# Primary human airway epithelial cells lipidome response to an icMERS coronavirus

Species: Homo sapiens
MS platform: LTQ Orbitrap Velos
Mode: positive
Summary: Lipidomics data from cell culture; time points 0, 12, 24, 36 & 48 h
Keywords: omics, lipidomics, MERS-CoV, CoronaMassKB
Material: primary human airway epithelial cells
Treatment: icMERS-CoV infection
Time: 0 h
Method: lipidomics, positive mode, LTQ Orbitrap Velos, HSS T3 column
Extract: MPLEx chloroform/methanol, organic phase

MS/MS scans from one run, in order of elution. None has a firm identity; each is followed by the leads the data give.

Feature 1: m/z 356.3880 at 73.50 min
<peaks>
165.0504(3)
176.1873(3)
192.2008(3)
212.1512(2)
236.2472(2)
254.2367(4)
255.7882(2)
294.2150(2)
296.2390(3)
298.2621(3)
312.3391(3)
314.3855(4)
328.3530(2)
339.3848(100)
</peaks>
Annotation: Tentative composition C23H50NO+.

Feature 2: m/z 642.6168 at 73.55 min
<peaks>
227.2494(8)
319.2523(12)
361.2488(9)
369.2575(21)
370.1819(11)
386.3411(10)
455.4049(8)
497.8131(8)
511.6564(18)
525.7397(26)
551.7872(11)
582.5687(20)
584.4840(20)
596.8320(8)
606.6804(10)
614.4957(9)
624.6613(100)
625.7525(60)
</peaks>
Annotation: Tentative composition C43H80NO2+.

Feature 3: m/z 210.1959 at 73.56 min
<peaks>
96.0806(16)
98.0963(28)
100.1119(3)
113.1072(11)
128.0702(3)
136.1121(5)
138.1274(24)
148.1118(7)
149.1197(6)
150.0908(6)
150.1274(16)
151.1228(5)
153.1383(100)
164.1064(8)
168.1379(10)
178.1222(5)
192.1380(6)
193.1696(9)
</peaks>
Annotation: Ion C12H24N3+, likely [M+H]+ of C12H23N3; structure open.
